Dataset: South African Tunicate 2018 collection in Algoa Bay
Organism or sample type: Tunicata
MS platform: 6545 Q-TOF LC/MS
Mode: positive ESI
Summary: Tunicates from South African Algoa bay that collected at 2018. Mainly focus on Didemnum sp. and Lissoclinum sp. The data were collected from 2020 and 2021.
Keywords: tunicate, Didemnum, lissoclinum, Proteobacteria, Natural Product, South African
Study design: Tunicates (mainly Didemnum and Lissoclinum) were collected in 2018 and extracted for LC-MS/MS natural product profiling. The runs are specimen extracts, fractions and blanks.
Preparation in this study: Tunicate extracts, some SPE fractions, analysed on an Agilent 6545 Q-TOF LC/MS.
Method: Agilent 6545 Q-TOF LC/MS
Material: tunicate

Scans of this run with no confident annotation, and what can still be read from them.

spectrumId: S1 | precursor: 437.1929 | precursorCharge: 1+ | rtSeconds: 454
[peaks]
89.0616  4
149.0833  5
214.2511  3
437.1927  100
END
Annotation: Tentative composition C24H30NaO6+. A better scan would help confirm this.

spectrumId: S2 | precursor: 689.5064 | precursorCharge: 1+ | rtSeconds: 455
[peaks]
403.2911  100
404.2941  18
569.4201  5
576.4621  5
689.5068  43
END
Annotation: Ranked ion formulas (unconfirmed): C38H70N2NaO7+, score 0.14.

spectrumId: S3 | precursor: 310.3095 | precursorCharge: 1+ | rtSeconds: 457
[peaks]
55.0542  100 (C4H7+)
57.0688  13
73.0280  15
77.0371  10
79.0536  15 (C6H7+)
86.0591  5 (C4H8NO+)
91.0533  30 (C7H7+)
93.0927  4
117.0693  20
127.0499  7
128.0646  5
129.0676  19
131.0848  11
155.0844  26
181.0995  11
183.1170  11
210.1265  5
END
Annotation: Tentative composition C20H40NO+. A better scan would help confirm this.

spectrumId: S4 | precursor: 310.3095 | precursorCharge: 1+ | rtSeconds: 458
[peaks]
69.0698  47 (C5H9+)
71.0852  40 (C5H11+)
81.0691  24 (C6H9+)
83.0853  100 (C6H11+)
85.1006  13 (C6H13+)
86.0590  7 (C4H8NO+)
95.0847  12 (C7H11+)
96.0389  10
97.1005  49 (C7H13+)
100.0749  29 (C5H10NO+)
107.0849  27 (C8H11+)
111.1162  26 (C8H15+ (loss of C12H25NO))
114.0894  15
121.1005  26 (C9H13+ (loss of C11H27NO))
128.1057  22
131.0837  7
135.1158  5 (C10H15+ (loss of C10H25NO))
144.0613  7
163.1488  24 (C12H19+ (loss of C8H21NO))
164.1490  10
187.1502  13
210.1902  14
226.0771  8
270.1837  30
275.2696  12
310.3129  7 (C20H40NO+ (precursor))
END
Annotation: Ion C20H40NO+, likely [M+H]+ of C20H39NO; structure open.

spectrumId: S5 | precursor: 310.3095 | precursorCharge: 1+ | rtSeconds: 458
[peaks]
55.0165  44
55.0543  73 (C4H7+)
57.0696  82 (C4H9+)
58.0661  50
67.0538  48 (C5H7+)
69.0686  81
72.0867  32
74.0962  42 (C4H12N+)
79.0539  25 (C6H7+)
81.0698  28 (C6H9+)
83.0840  72
86.0600  5 (C4H8NO+)
93.0708  100 (C7H9+)
95.0855  82 (C7H11+)
97.1006  12 (C7H13+)
100.0752  33 (C5H10NO+)
100.1125  14 (C6H14N+)
105.0698  18 (C8H9+)
109.1014  33 (C8H13+)
119.0836  28
121.1012  27 (C9H13+ (loss of C11H27NO))
165.0673  62
173.9206  13
195.1146  12
END
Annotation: Ion formula C20H40NO+; adduct and structure open. A better scan would help confirm this.

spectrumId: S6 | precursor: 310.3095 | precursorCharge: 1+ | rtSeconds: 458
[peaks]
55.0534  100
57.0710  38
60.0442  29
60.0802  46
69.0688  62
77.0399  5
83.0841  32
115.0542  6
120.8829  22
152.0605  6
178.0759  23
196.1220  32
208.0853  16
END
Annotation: Tentative composition C20H40NO+.

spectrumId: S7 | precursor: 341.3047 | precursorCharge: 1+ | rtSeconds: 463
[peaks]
57.0337  27 (C3H5O+)
57.0698  100 (C4H9+)
58.0722  6
67.0540  34 (C5H7+)
71.0847  53 (C5H11+)
83.0838  14
85.1011  10 (C6H13+)
97.0640  10 (C6H9O+)
97.1001  14
105.0336  7
109.0993  10
123.1161  25 (C9H15+)
125.0940  8
151.1093  8
151.1479  5 (C11H19+ (loss of C10H22O3))
200.1067  13
231.1554  8
241.1552  9
285.2753  14
341.3036  83 (C21H41O3+ (precursor))
END
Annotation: Likely the lipid MG 18:0 (C21H42O4, [M+H-H2O]+).

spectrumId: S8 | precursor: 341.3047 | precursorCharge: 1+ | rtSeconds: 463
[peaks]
55.0550  6 (C4H7+)
57.0332  13 (C3H5O+)
57.0692  100 (C4H9+)
71.0848  10 (C5H11+)
72.0880  5
81.0688  16 (C6H9+)
88.0752  13
102.0897  5
133.1003  15 (C10H13+)
169.0974  4
170.1026  16
211.1204  5
END
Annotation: Ion formula C21H41O3+; adduct and structure open. A better scan would help confirm this.

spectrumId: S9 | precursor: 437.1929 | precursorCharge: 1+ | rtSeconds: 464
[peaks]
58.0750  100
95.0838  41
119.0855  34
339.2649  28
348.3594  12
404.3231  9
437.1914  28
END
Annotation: Tentative composition C24H30NaO6+. A better scan would help confirm this. Much of the strong signal is not assigned to this ion.

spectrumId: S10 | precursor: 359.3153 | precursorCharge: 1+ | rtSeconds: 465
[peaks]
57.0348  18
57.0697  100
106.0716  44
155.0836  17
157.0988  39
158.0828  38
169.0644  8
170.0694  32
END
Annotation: Tentative composition C21H43O4+. Much of the strong signal is not assigned to this ion.

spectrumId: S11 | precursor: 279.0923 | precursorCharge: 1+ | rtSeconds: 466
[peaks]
69.0708  6
77.0380  34
93.0456  11
107.0587  18
108.0677  16
123.0003  13 (C6H4OP+ (loss of C12H12))
142.0751  17
154.0779  10
171.0322  15
173.0506  34
201.0463  100 (C12H10OP+ (*P(=O)(c1ccccc1)c1ccccc1))
263.1014  15
END
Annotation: Likely Triphenylphosphine oxide, O=P(c1ccccc1)(c1ccccc1)c1ccccc1 (C18H15OP, [M+H]+). Class: Benzene and substituted derivatives.
Possible structures for C18H15OP [M+H]+ (probability): Triphenylphosphine oxide, O=P(c1ccccc1)(c1ccccc1)c1ccccc1 (0.87); not listed (0.13)

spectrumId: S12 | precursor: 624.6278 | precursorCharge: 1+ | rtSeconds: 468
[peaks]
57.0329  27 (C3H5O+)
70.0653  20 (C4H8N+)
88.0752  100 (C4H10NO+)
102.0926  5
109.1003  49 (C8H13+)
115.0870  36
215.1412  19
311.2943  57 (C20H39O2+)
312.2988  11
340.3586  22 (C22H46NO+)
519.9369  15
END
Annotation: Tentative composition C40H82NO3+.
Possible structures for C40H81NO3 [M+H]+ (probability): 2-[2-hydroxyethyl(octadecyl)amino]ethyl octadecanoate, CCCCCCCCCCCCCCCCCCN(CCO)CCOC(=O)CCCCCCCCCCCCCCCCC (0.17); not listed (0.83)

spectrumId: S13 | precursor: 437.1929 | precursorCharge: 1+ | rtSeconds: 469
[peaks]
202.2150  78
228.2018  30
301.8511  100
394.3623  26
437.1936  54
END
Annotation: Tentative composition C24H30NaO6+. A better scan would help confirm this. Much of the strong signal is not assigned to this ion.

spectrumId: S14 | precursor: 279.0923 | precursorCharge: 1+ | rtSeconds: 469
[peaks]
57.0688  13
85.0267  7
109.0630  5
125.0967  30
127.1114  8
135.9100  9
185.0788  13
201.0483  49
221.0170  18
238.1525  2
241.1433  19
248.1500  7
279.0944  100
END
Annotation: Tentative composition C18H16OP+.

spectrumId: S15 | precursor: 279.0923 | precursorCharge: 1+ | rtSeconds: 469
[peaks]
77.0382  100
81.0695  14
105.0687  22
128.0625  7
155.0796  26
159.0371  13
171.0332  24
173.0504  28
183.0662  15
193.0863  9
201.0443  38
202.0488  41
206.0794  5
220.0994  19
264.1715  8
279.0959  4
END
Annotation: Ion formula C18H16OP+; adduct and structure open.

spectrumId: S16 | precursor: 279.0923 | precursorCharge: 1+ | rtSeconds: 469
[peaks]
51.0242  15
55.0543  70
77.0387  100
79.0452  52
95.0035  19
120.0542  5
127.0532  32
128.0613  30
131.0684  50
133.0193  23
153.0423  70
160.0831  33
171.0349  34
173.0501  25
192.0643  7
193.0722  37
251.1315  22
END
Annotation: Ion formula C18H16OP+; adduct and structure open. A better scan would help confirm this.
